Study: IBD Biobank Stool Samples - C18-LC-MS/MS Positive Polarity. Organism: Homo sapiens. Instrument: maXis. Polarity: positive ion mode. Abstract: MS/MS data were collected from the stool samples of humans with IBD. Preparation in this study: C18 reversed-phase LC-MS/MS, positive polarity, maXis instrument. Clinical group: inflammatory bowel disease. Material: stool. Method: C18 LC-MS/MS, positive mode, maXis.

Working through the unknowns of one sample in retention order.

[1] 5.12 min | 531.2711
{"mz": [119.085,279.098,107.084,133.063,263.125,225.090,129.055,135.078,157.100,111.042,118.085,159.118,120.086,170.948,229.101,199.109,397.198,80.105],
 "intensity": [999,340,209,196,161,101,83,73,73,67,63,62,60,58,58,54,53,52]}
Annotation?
Small ions: 129.055 C6H9O3+, 119.085 C9H11+, 118.085 C5H12NO2+. No confident formula. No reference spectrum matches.

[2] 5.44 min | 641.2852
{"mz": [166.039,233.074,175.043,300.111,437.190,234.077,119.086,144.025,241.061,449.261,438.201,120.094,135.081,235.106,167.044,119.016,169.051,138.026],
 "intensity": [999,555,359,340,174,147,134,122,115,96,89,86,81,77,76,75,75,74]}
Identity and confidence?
Small ions: 135.081 C9H11O+, 119.086 C9H11+. No confident formula. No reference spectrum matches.

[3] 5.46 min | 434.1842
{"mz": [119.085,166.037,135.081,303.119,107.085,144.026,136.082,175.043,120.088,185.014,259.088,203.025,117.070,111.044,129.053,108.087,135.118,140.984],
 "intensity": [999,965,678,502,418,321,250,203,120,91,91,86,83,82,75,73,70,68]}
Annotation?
Small ions: 135.081 C9H11O+, 119.085 C9H11+, 117.070 C9H9+, 111.044 C6H7O2+, 107.085 C8H11+. No confident formula. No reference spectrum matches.

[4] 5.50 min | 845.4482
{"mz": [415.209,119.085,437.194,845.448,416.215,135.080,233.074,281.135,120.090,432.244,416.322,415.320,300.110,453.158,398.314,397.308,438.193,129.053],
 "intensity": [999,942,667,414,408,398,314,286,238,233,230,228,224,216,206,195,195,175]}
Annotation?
Small ions: 135.080 C9H11O+, 119.085 C9H11+. No confident formula. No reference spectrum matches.

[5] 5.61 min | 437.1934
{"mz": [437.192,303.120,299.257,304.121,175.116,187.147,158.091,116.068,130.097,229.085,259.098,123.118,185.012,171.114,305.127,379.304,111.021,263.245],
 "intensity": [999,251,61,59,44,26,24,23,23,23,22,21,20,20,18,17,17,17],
 "assignment": ["precursor","C15H20NaO5+ (loss of C9H10O)","","","","C14H19+","","","","C14H13O3+","","","","","","","",""]}
Annotation?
Ion formula probably C24H30NaO6+. This scan alone may not settle the call.
Structure candidates for C24H30O6 [M+Na]+, most likely first: Eplerenone, COC(=O)C1CC2=CC(=O)CCC2(C)C23OC2CC2(C)C(CCC24CCC(=O)O4)C13 (19%) | Dimethyldibenzylidene sorbitol, Cc1ccc(C2OC3COC(c4ccc(C)c(C)c4)OC3C(C(O)CO)O2)cc1C (8%) | CCc1ccc(C2OC3COC(c4ccc(CC)cc4)OC3C(C(O)CO)O2)cc1 (4%) | Cc1cc(C)cc(C2OC3COC(c4cc(C)cc(C)c4)OC3C(C(O)CO)O2)c1 (3%) | not listed (66%)

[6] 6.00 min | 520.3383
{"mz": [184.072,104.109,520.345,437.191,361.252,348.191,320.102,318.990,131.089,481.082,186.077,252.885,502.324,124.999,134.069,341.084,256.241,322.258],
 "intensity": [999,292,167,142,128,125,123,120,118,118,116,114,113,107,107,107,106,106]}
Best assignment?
C26H51NO7P+; most likely C26H50NO7P as [M+H]+. No structure assigned.

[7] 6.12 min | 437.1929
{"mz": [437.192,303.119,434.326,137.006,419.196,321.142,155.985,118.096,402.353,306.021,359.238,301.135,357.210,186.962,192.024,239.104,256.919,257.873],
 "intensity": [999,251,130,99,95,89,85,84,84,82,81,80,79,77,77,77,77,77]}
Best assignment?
Ion formula C24H30NaO6+; adduct and structure open. This ion alone may not settle the call.

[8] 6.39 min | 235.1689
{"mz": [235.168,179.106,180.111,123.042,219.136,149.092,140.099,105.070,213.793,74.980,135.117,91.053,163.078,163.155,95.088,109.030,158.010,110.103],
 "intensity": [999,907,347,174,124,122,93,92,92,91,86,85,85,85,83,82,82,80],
 "assignment": ["precursor","C11H15O2+ (loss of C4H8)","","","C14H19O2+ (loss of CH4)","","","C8H9+ (loss of C7H14O2)","","","C10H15+ (loss of C5H8O2)","C7H7+ (loss of C8H16O2)","","","","","",""]}
What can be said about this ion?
C15H23O2+; most likely C15H22O2 as [M+H]+. No structure assigned.

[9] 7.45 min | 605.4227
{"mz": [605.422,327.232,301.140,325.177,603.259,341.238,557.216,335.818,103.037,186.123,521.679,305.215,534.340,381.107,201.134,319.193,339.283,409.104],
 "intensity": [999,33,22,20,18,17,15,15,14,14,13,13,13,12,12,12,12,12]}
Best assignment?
Ion formula probably C30H62NaO10+. This ion alone may not settle the call.

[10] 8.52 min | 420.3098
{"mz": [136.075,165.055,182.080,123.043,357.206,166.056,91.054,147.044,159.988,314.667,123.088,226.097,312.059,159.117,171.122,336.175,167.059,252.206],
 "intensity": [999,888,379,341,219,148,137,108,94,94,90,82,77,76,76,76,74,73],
 "assignment": ["C8H10NO+","C9H9O3+","C9H12NO3+","C7H7O2+","","","C7H7+","C9H7O2+","","","","","","C12H15+","","","",""]}
Identity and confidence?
Likely Tyr-C16:0, CCCCCCCCCCCCCCCC(=O)NC(Cc1ccc(O)cc1)C(=O)O or a close isomer (C25H41NO4, [M+H]+). Likely class: Carboxylic acids and derivatives.
Structure candidates for C25H41NO4 [M+H]+, most likely first: Tyr-C16:0, CCCCCCCCCCCCCCCC(=O)NC(Cc1ccc(O)cc1)C(=O)O (37%) | not listed (63%)

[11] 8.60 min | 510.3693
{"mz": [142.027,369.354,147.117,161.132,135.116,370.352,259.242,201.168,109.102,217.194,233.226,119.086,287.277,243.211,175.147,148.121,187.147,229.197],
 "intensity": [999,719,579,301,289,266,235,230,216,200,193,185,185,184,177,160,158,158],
 "assignment": ["C2H9NO4P+","","C11H15+","C12H17+","C10H15+","","C19H31+","","","C16H25+","C17H29+","C9H11+","","C18H27+","","","C14H19+",""]}
What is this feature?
Tentatively CC(C)CCCC(C)C1CCC2C3CC=C4CC(OP(=O)(O)OCCN)CCC4(C)C3CCC12C (C29H52NO4P, [M+H]+). Likely class: Steroids and steroid derivatives.
Structure candidates for C29H52NO4P [M+H]+, most likely first: CC(C)CCCC(C)C1CCC2C3CC=C4CC(OP(=O)(O)OCCN)CCC4(C)C3CCC12C (54%) | CC(C)CCCC(C)C1CCC2C3CC=C4CC(NCCOP(=O)(O)O)CCC4(C)C3CCC12C (in silico) (4%) | not listed (42%)

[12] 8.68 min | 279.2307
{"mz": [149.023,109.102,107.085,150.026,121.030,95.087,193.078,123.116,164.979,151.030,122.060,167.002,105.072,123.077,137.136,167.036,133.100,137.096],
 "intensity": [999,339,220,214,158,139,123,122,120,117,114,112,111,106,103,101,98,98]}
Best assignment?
Ion formula probably C18H31O2+. Some main peaks are unassigned, so the spectrum may be mixed.

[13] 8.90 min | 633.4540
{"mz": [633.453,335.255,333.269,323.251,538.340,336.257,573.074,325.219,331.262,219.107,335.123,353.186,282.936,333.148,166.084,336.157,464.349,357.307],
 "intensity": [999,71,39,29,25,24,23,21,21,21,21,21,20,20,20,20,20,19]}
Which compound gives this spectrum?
Ion formula probably C32H66NaO10+. This ion alone may not settle the call.

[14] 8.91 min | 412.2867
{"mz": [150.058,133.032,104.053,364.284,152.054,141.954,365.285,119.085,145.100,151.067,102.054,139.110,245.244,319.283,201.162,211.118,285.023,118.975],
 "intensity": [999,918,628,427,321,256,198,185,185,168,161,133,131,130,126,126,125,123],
 "assignment": ["C5H12NO2S+","C5H9O2S+","C4H10NS+","C22H38NO3+ (loss of CH4S)","","","","C9H11+","C11H13+","","C4H8NO2+","","","","C15H21+","","",""]}
Identity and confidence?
Probably FA 18:2 amide of methionine, C23H41NO3S, as [M+H]+.

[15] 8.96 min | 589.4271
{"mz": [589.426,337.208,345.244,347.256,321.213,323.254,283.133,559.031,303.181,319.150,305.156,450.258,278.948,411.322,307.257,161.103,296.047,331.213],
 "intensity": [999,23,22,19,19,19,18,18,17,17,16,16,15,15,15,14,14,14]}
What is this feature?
Ion formula probably C30H62NaO9+. This ion alone may not settle the call.

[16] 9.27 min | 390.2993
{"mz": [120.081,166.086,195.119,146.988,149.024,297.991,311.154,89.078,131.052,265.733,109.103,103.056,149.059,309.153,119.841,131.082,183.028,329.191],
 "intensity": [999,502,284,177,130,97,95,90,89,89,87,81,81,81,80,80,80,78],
 "assignment": ["C8H10N+","C9H12NO2+","","","","","","","","","","","C9H9O2+","","","","",""]}
What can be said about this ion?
Likely Phe-C15:0, CCCCCCCCCCCCCCC(=O)NC(Cc1ccccc1)C(=O)O or a close isomer (C24H39NO3, [M+H]+). Likely class: Carboxylic acids and derivatives.

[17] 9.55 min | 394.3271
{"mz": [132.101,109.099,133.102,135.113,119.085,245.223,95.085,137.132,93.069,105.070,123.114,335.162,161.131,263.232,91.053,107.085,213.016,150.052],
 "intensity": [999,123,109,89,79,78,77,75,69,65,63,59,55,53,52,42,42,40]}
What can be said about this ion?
Small ions: 161.131 C12H17+, 137.132 C10H17+, 119.085 C9H11+, 105.070 C8H9+, 95.085 C7H11+. No confident formula. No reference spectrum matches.

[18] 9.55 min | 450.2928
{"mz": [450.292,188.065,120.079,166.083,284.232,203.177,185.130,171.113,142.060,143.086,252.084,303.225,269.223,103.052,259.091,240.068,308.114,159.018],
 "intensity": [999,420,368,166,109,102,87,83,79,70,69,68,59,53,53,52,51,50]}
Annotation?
Small ions: 171.113 C8H15N2O2+, 143.086 C11H11+, 142.060 C5H8N3O2+. No confident formula. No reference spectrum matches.

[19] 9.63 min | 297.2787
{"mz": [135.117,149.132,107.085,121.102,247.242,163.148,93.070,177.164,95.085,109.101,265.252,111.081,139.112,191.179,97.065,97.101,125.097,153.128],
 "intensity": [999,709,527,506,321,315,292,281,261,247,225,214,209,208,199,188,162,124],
 "assignment": ["C10H15+ (loss of C9H22O2)","C11H17+ (loss of C8H20O2)","C8H11+ (loss of C11H26O2)","C9H13+ (loss of C10H24O2)","C18H31+ (loss of CH6O2)","C12H19+ (loss of C7H18O2)","C7H9+","","C7H11+","C8H13+ (loss of C11H24O2)","C18H33O+ (loss of CH4O)","C7H11O+ (loss of C12H26O)","C9H15O+ (loss of C10H22O)","","C6H9O+","C7H13+","","C10H17O+ (loss of C9H20O)"]}
What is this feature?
Tentatively the lipid FA 18:1 methyl ester (C19H36O2, [M+H]+).

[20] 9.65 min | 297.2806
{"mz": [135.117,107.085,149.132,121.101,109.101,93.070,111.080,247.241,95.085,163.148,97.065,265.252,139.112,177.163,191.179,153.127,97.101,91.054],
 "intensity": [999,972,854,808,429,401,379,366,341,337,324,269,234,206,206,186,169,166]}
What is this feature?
Small ions: 111.080 C7H11O+, 109.101 C8H13+, 97.101 C7H13+, 97.065 C6H9O+, 95.085 C7H11+, 93.070 C7H9+, 91.054 C7H7+. Often a marker: 91.054 (benzyl or tropylium); isomers are possible. No confident formula. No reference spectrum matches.

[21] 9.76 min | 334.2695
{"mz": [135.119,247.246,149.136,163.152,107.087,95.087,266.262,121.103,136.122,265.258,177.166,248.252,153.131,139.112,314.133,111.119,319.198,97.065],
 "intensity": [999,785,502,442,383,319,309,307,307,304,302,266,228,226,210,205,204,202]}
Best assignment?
Small ions: 97.065 C6H9O+. No confident formula. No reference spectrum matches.

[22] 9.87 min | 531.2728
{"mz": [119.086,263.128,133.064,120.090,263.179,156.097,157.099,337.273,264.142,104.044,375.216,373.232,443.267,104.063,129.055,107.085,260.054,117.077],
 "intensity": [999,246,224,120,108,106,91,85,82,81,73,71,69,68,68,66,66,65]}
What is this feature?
Small ions: 119.086 C9H11+, 107.085 C8H11+. No confident formula. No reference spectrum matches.

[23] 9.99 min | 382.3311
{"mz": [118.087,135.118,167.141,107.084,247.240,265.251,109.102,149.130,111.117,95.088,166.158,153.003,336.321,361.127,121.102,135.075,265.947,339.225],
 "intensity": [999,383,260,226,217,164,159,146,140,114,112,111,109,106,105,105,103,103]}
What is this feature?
Ion formula C23H44NO3+; adduct and structure open.

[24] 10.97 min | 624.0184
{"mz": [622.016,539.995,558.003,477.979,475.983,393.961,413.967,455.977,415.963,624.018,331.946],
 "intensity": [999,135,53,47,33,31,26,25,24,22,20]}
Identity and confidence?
Reads as inorganic or metal-containing ion.

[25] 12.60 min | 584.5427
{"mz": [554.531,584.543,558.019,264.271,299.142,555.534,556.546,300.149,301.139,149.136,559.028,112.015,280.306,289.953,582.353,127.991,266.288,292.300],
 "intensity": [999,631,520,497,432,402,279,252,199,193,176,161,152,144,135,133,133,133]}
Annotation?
Neutral losses: CO to 556.546, CH2O to 554.531. No confident formula. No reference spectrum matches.
